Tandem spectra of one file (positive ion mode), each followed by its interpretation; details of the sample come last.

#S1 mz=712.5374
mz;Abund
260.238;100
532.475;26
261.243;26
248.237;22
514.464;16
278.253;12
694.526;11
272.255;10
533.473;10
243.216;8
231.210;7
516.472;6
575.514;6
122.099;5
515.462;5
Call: A weak lead: HexCer 34:3;O3, C40H73NO9, [M+H]+. Estimated probability 0.59. tR 571 s.
Peak formulas, by exact mass: 694.526 = C40H72NO8+ loss of H2O | 533.473 = C38H61O+ | 532.475 = C34H62NO3+ | 515.462 = C38H59+ | 514.464 = C34H60NO2+ | 260.238 = C18H30N+ | 248.237 = C17H30N+

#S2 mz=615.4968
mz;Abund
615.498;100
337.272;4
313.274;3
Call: Best ion formula, uncertain: C37H68NaO5+. tR 724 s.
Peak formulas, by exact mass: 615.498 = C37H68NaO5+ (precursor) | 337.272 = C19H38NaO3+ | 313.274 = C19H37O3+

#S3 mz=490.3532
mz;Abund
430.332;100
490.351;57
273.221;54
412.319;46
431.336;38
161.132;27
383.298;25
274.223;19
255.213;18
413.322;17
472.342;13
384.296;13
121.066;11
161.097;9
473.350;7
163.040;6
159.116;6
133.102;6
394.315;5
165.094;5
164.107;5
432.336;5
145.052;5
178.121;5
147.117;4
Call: Precursor loses H2O to 472.342, C2H4O2 to 430.332. Small ions: 133.102 C10H13+, 121.066 C8H9O+. No formula scored well. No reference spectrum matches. tR 254 s.

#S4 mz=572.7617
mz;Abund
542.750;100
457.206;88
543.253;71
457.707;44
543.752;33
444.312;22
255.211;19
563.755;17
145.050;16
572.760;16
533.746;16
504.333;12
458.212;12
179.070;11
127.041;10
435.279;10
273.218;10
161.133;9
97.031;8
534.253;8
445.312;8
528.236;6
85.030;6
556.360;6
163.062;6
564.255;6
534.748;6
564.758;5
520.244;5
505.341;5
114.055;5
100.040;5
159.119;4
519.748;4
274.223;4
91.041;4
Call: Precursor loses CH2O to 542.750. Small ions: 161.133 C12H17+, 85.030 C4H5O2+. No formula scored well. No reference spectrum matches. tR 251 s.

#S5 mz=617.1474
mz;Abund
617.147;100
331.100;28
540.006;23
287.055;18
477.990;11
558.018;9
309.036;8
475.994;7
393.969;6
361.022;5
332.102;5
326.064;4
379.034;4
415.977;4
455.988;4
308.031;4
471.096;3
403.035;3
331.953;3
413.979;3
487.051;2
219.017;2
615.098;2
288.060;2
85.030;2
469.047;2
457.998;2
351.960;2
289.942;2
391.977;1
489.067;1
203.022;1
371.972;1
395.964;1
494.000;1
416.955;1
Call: [M+Na]+ of C27H30O15; a weak lead is kaempferol-3-O-rutinoside, CC1OC(OCC2OC(Oc3c(-c4ccc(O)cc4)oc4cc(O)cc(O)c4c3=O)C(O)C(O)C2O)C(O)C(O)C1O or something close to it. Class: Flavonoids. Estimated probability 0.51. tR 235 s.
Chance of each structure for C27H30O15 [M+Na]+: kaempferol-3-O-rutinoside, CC1OC(OCC2OC(Oc3c(-c4ccc(O)cc4)oc4cc(O)cc(O)c4c3=O)C(O)C(O)C2O)C(O)C(O)C1O, p=0.51 | Kaempferol-7-O-neohesperidoside, CC1OC(OC2C(Oc3c(-c4ccc(O)cc4)oc4cc(O)cc(O)c4c3=O)OC(CO)C(O)C2O)C(O)C(O)C1O, p=0.05 | CC1OC(OCC2OC(Oc3c(-c4ccc(O)c(O)c4)oc4cccc(O)c4c3=O)C(O)C(O)C2O)C(O)C(O)C1O, p=0.03 | Kaempferol-3-O-glucoside-3''-rhamnoside, CC1OC(OC2C(O)C(CO)OC(Oc3c(-c4ccc(O)cc4)oc4cc(O)cc(O)c4c3=O)C2O)C(O)C(O)C1O, p=0.03 | not listed, p=0.38
Peak formulas, by exact mass: 617.147 = C27H30NaO15+ (precursor) | 487.051 = C20H16NaO13+ | 471.096 = C23H19O11+ | 379.034 = C16H11O11+ | 308.031 = C15H9NaO6+• | 85.030 = C4H5O2+

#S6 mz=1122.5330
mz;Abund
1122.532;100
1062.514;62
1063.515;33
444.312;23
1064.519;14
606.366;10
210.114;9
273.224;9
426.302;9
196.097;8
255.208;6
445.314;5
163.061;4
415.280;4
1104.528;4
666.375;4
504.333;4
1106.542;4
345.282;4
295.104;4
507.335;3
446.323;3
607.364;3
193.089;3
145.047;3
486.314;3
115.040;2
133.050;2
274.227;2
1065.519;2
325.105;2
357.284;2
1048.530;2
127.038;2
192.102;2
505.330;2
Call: Best ion formula, uncertain: C52H84NO25+. Estimated probability 0.52. tR 252 s.
Peak formulas, by exact mass: 1122.532 = C52H84NO25+ (precursor) | 1104.528 = C52H82NO24+ loss of H2O | 1062.514 = C50H80NO23+ loss of C2H4O2 | 666.375 = C31H56NO14+ | 507.335 = C29H47O7+ | 444.312 = C27H42NO4+ | 426.302 = C27H40NO3+ | 345.282 = C23H37O2+ | 295.104 = C11H19O9+ | 273.224 = C19H29O+ | 210.114 = C11H16NO3+ | 196.097 = C10H14NO3+ | 163.061 = C6H11O5+

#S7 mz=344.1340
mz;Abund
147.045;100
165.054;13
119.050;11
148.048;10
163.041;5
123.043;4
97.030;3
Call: [M+NH4]+ of C15H18O8; a weak lead is Coumaroyl Hexoside, O=C(C=Cc1ccc(O)cc1)OC1OC(CO)C(O)C(O)C1O or something close to it. Class: Cinnamic acids and derivatives. Estimated probability 0.57. tR 112 s.
Chance of each structure for C15H18O8 [M+NH4]+: Coumaroyl Hexoside, O=C(C=Cc1ccc(O)cc1)OC1OC(CO)C(O)C(O)C1O, p=0.57 | O=C(C=Cc1ccccc1O)OC1OC(CO)C(O)C(O)C1O, p=0.05 | O=C(C=Cc1ccc(O)cc1)OCC1OC(O)C(O)C(O)C1O, p=0.04 | O=C(O)C=Cc1ccc(OC2OC(CO)C(O)C(O)C2O)cc1, p=0.04 | not listed, p=0.30
Peak formulas, by exact mass: 165.054 = C9H9O3+ | 163.041 = C9H7O3+ | 147.045 = C9H7O2+ | 119.050 = C8H7O+

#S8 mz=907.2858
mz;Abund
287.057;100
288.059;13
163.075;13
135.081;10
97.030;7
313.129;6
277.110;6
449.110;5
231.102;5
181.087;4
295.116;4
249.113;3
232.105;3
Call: Best ion formula, uncertain: C40H52NaO22+. Another ion of the same compound would help confirm this. Estimated probability 0.70. tR 268 s.
Peak formulas, by exact mass: 287.057 = C15H11O6+ | 277.110 = C15H17O5+ | 181.087 = C10H13O3+ | 135.081 = C9H11O+ | 97.030 = C5H5O2+

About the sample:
Source given for the study: food metagenome
Mass spectrometer: maXis
Extract: ethanol
Method: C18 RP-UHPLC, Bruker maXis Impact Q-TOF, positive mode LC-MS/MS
Material: food and beverage
Title: Global Foodomics dataset 3500
